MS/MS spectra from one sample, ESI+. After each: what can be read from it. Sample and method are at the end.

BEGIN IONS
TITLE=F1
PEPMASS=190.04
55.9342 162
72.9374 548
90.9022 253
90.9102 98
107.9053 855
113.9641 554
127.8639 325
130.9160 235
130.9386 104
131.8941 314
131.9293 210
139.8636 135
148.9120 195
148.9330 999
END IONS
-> Likely inorganic or metal-containing ion. Observed at 19.6 min.

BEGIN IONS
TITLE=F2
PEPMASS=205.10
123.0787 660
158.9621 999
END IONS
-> Likely inorganic or metal-containing ion. This scan alone may not settle the call. Observed at 19.3 min.

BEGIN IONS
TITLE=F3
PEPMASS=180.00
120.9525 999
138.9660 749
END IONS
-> Likely inorganic or metal-containing ion. This scan alone may not settle the call. Observed at 19.4 min.

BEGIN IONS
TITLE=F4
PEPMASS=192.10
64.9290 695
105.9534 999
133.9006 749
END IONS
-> Likely inorganic or metal-containing ion. This scan alone may not settle the call. Observed at 19.3 min.

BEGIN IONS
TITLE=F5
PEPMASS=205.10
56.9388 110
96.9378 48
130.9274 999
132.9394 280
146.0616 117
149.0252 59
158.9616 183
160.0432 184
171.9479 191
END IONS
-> Likely inorganic or metal-containing ion. This scan alone may not settle the call. Observed at 19.6 min.

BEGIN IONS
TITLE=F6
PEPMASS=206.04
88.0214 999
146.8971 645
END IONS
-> Likely inorganic or metal-containing ion. This scan alone may not settle the call. Observed at 19.3 min.

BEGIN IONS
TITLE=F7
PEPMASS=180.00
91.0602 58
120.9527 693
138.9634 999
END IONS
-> Likely inorganic or metal-containing ion. This scan alone may not settle the call. Observed at 19.3 min.

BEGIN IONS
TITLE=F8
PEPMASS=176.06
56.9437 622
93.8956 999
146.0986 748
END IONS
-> Likely inorganic or metal-containing ion. This scan alone may not settle the call. Observed at 19.3 min.

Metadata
Organism: Mus musculus
Instrument: ABI Sciex 5600 TripleTOF
Preparation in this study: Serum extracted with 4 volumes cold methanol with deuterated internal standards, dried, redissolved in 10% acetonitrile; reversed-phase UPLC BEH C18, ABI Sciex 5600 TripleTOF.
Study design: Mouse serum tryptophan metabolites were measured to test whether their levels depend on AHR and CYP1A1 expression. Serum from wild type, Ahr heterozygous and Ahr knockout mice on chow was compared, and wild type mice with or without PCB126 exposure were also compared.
Treatment: none (chow diet)
Material: serum
Genotype: wild type
Sample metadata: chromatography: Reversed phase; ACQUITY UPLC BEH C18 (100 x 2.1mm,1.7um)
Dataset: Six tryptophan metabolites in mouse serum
